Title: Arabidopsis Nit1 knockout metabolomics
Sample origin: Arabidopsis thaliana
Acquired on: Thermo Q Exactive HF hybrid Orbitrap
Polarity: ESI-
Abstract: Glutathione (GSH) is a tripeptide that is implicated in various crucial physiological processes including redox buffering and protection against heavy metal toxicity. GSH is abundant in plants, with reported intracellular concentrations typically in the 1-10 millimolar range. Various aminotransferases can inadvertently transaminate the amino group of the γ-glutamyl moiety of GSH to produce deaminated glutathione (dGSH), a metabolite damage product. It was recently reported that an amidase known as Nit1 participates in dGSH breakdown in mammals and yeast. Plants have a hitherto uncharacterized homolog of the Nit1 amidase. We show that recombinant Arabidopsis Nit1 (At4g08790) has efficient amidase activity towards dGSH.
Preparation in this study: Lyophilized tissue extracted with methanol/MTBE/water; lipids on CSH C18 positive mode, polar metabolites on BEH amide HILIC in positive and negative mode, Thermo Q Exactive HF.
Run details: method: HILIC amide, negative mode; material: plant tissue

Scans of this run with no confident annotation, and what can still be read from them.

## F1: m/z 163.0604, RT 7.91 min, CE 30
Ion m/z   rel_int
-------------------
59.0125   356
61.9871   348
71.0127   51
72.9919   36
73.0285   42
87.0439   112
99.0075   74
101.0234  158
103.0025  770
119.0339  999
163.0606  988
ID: Ion formula probably C6H11O5-. Confidence 0.83. The spectrum may be mixed.
Peak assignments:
- 163.0606 = C6H11O5- precursor
- 119.0339 = C4H7O4- loss of C2H4O
- 103.0025 = C3H3O4- loss of C3H8O
- 101.0234 = C4H5O3- loss of C2H6O2
- 99.0075 = C4H3O3- loss of C2H8O2
- 87.0439 = C4H7O2- loss of C2H4O3
- 73.0285 = C3H5O2- loss of C3H6O3
- 71.0127 = C3H3O2- loss of C3H8O3
- 59.0125 = C2H3O2- loss of C4H8O3

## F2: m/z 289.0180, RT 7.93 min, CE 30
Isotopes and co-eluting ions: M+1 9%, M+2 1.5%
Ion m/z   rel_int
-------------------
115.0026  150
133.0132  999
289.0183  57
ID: Ion formula probably C10H9O10-. Confidence 0.56.
Peak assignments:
- 289.0183 = C10H9O10- precursor
- 133.0132 = C4H5O5- loss of C6H4O5
- 115.0026 = C4H3O4- loss of C6H6O6
Chance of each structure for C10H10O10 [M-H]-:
- O=CCC1(O)CC(=O)OC(C(=O)O)CC(=O)OOC1=O (0.10)
- 1,4,7,10,13-pentaoxacyclopentadecane-2,5,8,11,14-pentone, O=C1COC(=O)COC(=O)COC(=O)COC(=O)CO1 (0.04)
- other (0.86)

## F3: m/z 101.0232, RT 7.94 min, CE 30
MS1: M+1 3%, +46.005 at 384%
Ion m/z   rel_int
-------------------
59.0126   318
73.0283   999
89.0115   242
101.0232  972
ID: Ion formula probably C4H5O3-. Confidence 0.90.
Peak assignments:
- 101.0232 = C4H5O3- precursor
- 73.0283 = C3H5O2- loss of CO
- 59.0126 = C2H3O2- loss of C2H2O

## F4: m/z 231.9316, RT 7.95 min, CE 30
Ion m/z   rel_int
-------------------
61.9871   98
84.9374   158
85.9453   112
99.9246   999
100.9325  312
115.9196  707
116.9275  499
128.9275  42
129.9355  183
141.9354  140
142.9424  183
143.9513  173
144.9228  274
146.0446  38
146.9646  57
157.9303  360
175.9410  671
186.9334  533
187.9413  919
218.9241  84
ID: Likely inorganic or metal-containing ion. Confidence 0.80.

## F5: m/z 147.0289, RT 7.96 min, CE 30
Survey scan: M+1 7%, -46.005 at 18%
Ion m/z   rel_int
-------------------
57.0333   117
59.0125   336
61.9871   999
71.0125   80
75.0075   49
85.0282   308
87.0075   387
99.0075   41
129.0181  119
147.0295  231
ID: The ion is C5H7O5-. Confidence 0.92.
Peak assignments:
- 147.0295 = C5H7O5- precursor
- 129.0181 = C5H5O4- loss of H2O
- 99.0075 = C4H3O3- loss of CH4O2
- 87.0075 = C3H3O3- loss of C2H4O2
- 85.0282 = C4H5O2- loss of CH2O3
- 75.0075 = C2H3O3- loss of C3H4O2
- 71.0125 = C3H3O2- loss of C2H4O3
- 59.0125 = C2H3O2- loss of C3H4O3
- 57.0333 = C3H5O- loss of C2H2O4

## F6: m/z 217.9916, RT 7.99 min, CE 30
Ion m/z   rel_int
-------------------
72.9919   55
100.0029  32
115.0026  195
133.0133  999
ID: Fragments with one fitting formula: 115.0026 C4H3O4-, 72.9919 C2HO3-.

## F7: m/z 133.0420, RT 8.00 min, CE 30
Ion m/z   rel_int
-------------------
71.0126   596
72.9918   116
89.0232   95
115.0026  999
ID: No annotation. The spectrum may be mixed.

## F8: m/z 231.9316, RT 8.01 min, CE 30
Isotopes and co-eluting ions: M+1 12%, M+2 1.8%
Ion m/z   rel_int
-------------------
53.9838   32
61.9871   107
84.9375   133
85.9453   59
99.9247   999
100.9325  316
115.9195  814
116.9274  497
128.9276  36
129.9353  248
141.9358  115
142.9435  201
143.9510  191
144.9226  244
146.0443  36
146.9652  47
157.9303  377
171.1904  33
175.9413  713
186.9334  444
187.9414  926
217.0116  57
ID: Likely inorganic or metal-containing ion. Confidence 0.80.

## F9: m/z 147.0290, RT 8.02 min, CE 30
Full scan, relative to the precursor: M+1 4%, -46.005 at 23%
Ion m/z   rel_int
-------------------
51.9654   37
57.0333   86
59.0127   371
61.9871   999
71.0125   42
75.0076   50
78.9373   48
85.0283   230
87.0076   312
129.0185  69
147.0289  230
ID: The ion is C5H7O5-.

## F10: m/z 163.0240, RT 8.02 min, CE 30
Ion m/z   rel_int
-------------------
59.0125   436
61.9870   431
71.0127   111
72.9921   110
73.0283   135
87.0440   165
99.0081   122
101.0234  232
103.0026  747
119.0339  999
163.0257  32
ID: Mass differences fit CO2 to 119.0339, C2H4O2 to 103.0026. Tentative formulas, best first: C5H7O6- (score 0.81, explains 86%). If C5H7O6-: assigned ions: 119.0339 C4H7O4-, 103.0026 C3H3O4-, 101.0234 C4H5O3-, 99.0081 C4H3O3-, 73.0283 C3H5O2-, 72.9921 C2HO3-, 71.0127 C3H3O2-, 59.0125 C2H3O2-. The spectrum may be mixed.

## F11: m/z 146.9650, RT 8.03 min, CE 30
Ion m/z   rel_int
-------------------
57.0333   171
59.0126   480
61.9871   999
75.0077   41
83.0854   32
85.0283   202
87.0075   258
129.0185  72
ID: No confident match or formula. The spectrum may be mixed.

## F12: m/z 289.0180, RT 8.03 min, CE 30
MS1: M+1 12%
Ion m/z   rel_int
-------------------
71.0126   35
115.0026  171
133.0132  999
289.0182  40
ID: Ion formula probably C10H9O10-. Confidence 0.56.
Peak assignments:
- 289.0182 = C10H9O10- precursor
- 133.0132 = C4H5O5- loss of C6H4O5
- 115.0026 = C4H3O4- loss of C6H6O6
Chance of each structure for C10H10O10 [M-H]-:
- O=CCC1(O)CC(=O)OC(C(=O)O)CC(=O)OOC1=O (0.10)
- 1,4,7,10,13-pentaoxacyclopentadecane-2,5,8,11,14-pentone, O=C1COC(=O)COC(=O)COC(=O)COC(=O)CO1 (0.04)
- other (0.86)

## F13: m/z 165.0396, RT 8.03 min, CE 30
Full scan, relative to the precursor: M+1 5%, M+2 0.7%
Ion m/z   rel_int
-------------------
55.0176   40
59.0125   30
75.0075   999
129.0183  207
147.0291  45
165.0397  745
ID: [M-H]- of C5H10O6, probably Xylonic acid, O=C(O)C(O)C(O)C(O)CO. Confidence 0.78.
Peak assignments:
- 165.0397 = C5H9O6- precursor
- 147.0291 = C5H7O5- loss of H2O
- 129.0183 = C5H5O4- loss of 2 H2O
- 75.0075 = C2H3O3- loss of C3H6O3
- 55.0176 = C3H3O- loss of C2H6O5
Chance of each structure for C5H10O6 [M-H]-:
- Xylonic acid, O=C(O)C(O)C(O)C(O)CO (0.78)
- other (0.22)

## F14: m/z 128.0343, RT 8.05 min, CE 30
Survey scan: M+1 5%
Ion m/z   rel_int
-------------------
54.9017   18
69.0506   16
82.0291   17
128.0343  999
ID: The ion is C5H6NO3-. This scan alone may not settle the call.

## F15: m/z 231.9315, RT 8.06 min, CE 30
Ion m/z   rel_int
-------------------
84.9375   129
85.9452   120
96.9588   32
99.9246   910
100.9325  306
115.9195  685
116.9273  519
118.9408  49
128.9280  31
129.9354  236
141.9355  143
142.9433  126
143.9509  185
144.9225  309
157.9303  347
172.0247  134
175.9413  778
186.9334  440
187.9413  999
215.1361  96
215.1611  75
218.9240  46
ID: Likely inorganic or metal-containing ion. Confidence 0.80.

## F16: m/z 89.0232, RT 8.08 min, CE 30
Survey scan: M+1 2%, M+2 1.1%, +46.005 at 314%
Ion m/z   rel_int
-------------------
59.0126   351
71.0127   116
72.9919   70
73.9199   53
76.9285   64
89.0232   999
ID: Mass differences fit H2O to 71.0127, CH2O to 59.0126. Fragments with one fitting formula: 72.9919 C2HO3-, 71.0127 C3H3O2-, 59.0126 C2H3O2-.

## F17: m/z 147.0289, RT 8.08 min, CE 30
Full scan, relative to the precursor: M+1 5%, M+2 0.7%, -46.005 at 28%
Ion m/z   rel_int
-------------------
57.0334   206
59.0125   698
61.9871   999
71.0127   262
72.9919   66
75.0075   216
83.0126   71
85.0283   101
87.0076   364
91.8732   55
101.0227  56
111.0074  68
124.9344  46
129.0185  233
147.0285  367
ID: The ion is C5H7O5-. Confidence 1.00.
Peak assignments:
- 147.0285 = C5H7O5- precursor
- 129.0185 = C5H5O4- loss of H2O
- 111.0074 = C5H3O3- loss of 2 H2O
- 101.0227 = C4H5O3- loss of CH2O2
- 87.0076 = C3H3O3- loss of C2H4O2
- 85.0283 = C4H5O2- loss of CH2O3
- 83.0126 = C4H3O2- loss of CH2O2 + H2O
- 75.0075 = C2H3O3- loss of C3H4O2
- 72.9919 = C2HO3- loss of C3H6O2
- 71.0127 = C3H3O2- loss of C2H4O3
- 59.0125 = C2H3O2- loss of C3H4O3
- 57.0334 = C3H5O- loss of C2H2O4

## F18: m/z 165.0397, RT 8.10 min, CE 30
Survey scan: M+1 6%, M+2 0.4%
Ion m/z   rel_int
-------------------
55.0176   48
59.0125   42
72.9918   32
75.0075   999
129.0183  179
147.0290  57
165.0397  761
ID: [M-H]- of C5H10O6, probably Xylonic acid, O=C(O)C(O)C(O)C(O)CO. Confidence 0.78.
Peak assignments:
- 165.0397 = C5H9O6- precursor
- 147.0290 = C5H7O5- loss of H2O
- 129.0183 = C5H5O4- loss of 2 H2O
- 75.0075 = C2H3O3- loss of C3H6O3
- 59.0125 = C2H3O2- acetate or sugar cross-ring ion
- 55.0176 = C3H3O- loss of C2H6O5
Chance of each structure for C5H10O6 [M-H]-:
- Xylonic acid, O=C(O)C(O)C(O)C(O)CO (0.78)
- other (0.22)

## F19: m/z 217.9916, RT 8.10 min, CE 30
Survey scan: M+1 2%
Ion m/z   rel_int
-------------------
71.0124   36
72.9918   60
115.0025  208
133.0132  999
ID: Fragments with one fitting formula: 115.0025 C4H3O4-, 72.9918 C2HO3-.

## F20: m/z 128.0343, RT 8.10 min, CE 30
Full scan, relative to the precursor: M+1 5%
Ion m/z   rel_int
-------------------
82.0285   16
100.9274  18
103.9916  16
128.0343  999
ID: The ion is C5H6NO3-. This scan alone may not settle the call.

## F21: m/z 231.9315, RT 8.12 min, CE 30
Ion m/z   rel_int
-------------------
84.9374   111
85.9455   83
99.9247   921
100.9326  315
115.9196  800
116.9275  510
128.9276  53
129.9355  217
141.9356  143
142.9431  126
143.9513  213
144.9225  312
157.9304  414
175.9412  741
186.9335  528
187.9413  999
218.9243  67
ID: Likely inorganic or metal-containing ion. Confidence 0.80.

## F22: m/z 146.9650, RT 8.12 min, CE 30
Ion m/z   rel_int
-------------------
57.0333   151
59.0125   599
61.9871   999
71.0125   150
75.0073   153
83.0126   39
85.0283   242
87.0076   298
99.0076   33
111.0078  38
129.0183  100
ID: No annotation. The spectrum may be mixed.
